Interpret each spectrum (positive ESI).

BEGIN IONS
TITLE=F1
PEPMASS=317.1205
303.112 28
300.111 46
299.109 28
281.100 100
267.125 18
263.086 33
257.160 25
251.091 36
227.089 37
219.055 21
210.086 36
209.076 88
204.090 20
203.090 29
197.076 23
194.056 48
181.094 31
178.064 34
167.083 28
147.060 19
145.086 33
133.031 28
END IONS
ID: Best ion formula, uncertain: C14H21O8+. A better scan would help confirm this. Some main peaks are unassigned, so the spectrum may be mixed. It comes off at 2.5 min.

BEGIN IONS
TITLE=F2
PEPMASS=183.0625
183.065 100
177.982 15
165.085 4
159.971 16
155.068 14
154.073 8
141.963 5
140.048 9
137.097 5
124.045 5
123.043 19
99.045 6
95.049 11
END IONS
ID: C9H11O4+; most likely C9H10O4 as [M+H]+. No structure assigned. It comes off at 2.8 min.

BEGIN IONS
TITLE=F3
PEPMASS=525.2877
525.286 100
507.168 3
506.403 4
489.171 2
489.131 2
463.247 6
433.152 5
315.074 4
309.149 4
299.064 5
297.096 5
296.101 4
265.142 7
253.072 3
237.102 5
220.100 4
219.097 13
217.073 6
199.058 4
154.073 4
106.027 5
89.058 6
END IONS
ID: The ion is C22H46NaO12+. Another ion of the same compound would help confirm this. It comes off at 3.0 min.

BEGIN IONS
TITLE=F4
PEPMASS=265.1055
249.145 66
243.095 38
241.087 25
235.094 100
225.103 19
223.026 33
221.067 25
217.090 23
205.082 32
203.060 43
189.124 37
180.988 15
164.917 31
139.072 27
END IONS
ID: The ion is C14H17O5+. A better scan would help confirm this. It comes off at 3.2 min.

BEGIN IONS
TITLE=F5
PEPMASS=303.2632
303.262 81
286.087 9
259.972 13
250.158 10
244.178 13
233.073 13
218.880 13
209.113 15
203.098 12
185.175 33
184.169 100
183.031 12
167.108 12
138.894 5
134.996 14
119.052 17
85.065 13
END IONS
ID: Best ion formula, uncertain: C16H35N2O3+. A better scan would help confirm this. It comes off at 3.3 min.

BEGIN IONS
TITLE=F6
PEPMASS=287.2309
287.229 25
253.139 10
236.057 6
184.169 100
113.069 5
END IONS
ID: C15H31N2O3+; most likely C15H30N2O3 as [M+H]+. No structure assigned. A better scan would help confirm this. Estimated probability 0.71. It comes off at 3.4 min.
Annotated peaks: 184.169: C11H22NO+

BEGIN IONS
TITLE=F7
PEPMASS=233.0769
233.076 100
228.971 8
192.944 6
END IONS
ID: Best ion formula, uncertain: C11H14NaO4+. A better scan would help confirm this. It comes off at 3.4 min.

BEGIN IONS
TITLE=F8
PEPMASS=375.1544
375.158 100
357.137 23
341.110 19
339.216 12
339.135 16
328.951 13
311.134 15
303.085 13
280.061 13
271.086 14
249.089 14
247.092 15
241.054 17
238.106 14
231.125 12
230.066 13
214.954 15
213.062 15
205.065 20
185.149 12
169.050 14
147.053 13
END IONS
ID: Losses from the precursor: 2 H2O to 339.135. No confident formula. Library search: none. It comes off at 3.8 min.

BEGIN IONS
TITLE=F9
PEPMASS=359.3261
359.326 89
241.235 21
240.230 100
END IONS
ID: Best ion formula, uncertain: C20H43N2O3+. A better scan would help confirm this. Estimated probability 0.79. It comes off at 4.6 min.
Annotated peaks: 240.230: C15H30NO+ | 359.326: C20H43N2O3+ precursor

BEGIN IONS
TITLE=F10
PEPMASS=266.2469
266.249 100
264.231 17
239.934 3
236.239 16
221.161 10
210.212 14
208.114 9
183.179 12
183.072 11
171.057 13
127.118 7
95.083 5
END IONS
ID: Best ion formula, uncertain: C17H32NO+. It comes off at 4.7 min.

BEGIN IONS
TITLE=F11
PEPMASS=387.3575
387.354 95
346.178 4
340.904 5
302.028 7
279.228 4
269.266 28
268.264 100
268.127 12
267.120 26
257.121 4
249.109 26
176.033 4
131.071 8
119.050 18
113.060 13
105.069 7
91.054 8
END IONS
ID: Fragments with one fitting formula: 91.054 C7H7+. Candidate ion formulas, none certain: C22H47N2O3+, score 0.32. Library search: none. It comes off at 5.1 min.

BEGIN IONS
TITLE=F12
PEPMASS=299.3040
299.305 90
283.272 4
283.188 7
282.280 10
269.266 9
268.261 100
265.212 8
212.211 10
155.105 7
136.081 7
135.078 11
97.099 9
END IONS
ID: C18H39N2O+; most likely C18H38N2O as [M+H]+. No structure assigned. Estimated probability 0.79. It comes off at 5.3 min.
Possible structures for C18H38N2O [M+H]+ (probability): N-[3-(methylamino)propyl]tetradecanamide, CCCCCCCCCCCCCC(=O)NCCCNC (0.12) | something else (0.88)
Annotated peaks: 268.261: C17H34NO+ | 282.280: C18H36NO+ | 299.305: C18H39N2O+ precursor

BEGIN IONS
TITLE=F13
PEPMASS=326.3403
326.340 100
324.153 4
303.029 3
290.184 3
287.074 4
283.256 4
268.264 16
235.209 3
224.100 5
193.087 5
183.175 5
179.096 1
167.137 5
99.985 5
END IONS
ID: Best ion formula, uncertain: C21H44NO+. A better scan would help confirm this. It comes off at 5.4 min.

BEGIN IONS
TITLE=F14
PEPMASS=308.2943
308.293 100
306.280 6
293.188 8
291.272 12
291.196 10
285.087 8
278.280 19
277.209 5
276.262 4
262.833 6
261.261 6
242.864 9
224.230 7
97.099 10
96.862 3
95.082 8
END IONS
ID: Best ion formula, uncertain: C20H38NO+. Possibly formed in the source. It comes off at 5.4 min.

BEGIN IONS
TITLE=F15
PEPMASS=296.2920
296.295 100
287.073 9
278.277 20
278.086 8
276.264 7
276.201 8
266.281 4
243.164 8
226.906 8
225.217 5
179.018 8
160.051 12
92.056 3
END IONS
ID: Best ion formula, uncertain: C19H38NO+. A better scan would help confirm this. It comes off at 5.7 min.

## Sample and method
Organism or sample type: Homo sapiens
Mass spectrometer: maXis
Study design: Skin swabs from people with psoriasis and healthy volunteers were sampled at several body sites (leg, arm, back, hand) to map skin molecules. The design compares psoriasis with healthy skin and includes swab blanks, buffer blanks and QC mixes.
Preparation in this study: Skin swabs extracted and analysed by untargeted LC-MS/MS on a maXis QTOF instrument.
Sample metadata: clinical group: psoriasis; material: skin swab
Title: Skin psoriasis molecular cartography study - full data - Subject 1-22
